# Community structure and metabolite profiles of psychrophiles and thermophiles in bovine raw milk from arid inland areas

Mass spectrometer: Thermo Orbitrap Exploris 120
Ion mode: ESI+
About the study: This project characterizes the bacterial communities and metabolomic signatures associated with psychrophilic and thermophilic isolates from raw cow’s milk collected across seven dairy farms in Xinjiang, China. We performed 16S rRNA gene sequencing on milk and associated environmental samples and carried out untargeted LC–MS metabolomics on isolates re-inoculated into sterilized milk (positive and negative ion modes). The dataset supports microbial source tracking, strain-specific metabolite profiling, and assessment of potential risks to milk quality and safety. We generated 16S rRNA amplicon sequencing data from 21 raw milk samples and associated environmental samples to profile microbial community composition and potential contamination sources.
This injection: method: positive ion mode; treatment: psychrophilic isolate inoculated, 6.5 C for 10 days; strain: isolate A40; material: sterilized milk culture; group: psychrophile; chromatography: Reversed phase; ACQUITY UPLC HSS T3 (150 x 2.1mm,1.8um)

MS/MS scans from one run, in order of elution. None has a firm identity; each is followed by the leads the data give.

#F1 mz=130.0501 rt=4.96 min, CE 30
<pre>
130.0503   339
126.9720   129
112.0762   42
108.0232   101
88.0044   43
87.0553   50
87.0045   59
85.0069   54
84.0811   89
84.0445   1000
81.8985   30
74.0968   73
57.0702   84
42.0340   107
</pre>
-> Likely Pyroglutamic acid, O=C1CCC(C(=O)O)N1 (C5H7NO3, [M+H]+). Likely class: Carboxylic acids and derivatives. Confidence 0.72.
Ranked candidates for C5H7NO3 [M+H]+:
- 72% Pyroglutamic acid, O=C1CCC(C(=O)O)N1
- 28% not listed
Peaks:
- 130.0503 = C5H8NO3+ precursor
- 84.0445 = C4H6NO+
- 42.0340 = C2H4N+

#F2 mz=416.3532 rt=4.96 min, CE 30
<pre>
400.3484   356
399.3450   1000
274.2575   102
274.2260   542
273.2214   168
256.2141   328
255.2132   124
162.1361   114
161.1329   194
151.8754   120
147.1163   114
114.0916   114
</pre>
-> Likely Tomatidine, CC1CCC2(NC1)OC1CC3C4CCC5CC(O)CCC5(C)C4CCC3(C)C1C2C (C27H45NO2, [M+H]+). Some main peaks are unassigned, so the spectrum may be mixed.

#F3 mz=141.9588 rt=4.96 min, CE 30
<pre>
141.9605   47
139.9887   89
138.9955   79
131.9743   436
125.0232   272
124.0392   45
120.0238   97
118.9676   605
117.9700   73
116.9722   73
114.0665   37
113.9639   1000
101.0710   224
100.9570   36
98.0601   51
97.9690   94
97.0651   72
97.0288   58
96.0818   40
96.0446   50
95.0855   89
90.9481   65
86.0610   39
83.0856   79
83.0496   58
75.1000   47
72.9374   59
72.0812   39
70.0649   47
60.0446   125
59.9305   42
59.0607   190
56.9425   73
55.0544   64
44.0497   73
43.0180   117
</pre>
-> Likely inorganic or metal-containing ion. Confidence 0.80.

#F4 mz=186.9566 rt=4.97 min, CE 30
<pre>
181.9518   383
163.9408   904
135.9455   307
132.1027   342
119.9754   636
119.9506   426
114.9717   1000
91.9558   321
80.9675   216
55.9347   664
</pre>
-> Likely inorganic or metal-containing ion. Confidence 0.80.

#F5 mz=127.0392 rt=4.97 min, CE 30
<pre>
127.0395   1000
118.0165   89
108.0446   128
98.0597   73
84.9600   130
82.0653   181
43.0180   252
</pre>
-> Ion formula C6H7O3+; adduct and structure open.

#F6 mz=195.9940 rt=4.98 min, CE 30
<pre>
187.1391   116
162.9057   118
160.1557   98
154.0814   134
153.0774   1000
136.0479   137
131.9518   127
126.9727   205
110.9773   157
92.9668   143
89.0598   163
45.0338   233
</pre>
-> No confident match or formula.

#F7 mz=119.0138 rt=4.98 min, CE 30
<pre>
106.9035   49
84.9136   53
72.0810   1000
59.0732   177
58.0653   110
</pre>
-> Unknown. The spectrum may be mixed.

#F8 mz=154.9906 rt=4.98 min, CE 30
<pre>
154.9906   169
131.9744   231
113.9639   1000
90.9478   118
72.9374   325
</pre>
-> Likely inorganic or metal-containing ion. Confidence 0.80.

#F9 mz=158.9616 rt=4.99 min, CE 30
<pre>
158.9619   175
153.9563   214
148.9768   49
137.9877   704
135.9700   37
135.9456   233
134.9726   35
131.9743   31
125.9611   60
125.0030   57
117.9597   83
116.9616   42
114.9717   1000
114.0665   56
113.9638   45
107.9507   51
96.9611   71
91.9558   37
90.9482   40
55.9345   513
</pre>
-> Likely inorganic or metal-containing ion. Confidence 0.80.

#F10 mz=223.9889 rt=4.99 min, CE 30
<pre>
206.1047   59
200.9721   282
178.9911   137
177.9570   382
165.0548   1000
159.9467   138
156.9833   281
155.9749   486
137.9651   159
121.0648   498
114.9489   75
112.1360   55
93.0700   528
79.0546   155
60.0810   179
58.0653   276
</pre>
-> Unknown.

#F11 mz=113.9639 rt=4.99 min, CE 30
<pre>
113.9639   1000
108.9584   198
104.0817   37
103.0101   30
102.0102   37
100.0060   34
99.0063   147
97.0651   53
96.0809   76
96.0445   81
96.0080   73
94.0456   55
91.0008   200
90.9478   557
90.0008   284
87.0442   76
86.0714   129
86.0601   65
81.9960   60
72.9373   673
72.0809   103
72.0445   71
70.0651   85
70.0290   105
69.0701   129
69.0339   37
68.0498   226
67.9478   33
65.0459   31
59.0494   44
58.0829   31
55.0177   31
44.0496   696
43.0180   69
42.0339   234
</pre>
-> Reads as iron adduct ion (FeC2H4NO+). Confidence 0.97.

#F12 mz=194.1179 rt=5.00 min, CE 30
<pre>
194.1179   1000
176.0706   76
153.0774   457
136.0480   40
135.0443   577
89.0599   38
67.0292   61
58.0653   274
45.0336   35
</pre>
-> Ion C11H16NO2+, likely [M+H]+ of C11H15NO2; structure open. Confidence 0.72.
Ranked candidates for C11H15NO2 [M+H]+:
- 12% 1,3-Benzodioxolylbutanamine, CCC(N)Cc1ccc2c(c1)OCO2
- 88% not listed
Peaks:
- 194.1179 = C11H16NO2+ precursor
- 135.0443 = C8H7O2+
- 58.0653 = C3H8N+
- 45.0336 = C2H5O+

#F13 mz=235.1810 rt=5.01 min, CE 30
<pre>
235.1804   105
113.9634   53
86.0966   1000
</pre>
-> Ion C14H23N2O+, likely [M+H]+ of C14H22N2O; structure open. A better scan would help confirm this. Confidence 0.92.
Peaks:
- 235.1804 = C14H23N2O+ precursor
- 86.0966 = C5H12N+

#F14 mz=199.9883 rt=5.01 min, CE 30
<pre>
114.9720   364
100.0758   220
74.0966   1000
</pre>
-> Reads as iron adduct ion (FeC5H8N2O3+). A better scan would help confirm this. Confidence 0.93.

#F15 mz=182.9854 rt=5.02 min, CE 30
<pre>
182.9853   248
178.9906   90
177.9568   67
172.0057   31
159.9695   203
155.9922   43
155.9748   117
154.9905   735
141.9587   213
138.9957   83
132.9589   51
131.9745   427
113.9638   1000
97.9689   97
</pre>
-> Likely inorganic or metal-containing ion. Confidence 0.80.

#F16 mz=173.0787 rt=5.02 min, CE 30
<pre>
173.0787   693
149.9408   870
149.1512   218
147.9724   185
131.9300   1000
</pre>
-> Likely inorganic or metal-containing ion. A better scan would help confirm this. Confidence 0.78. The spectrum may be mixed.
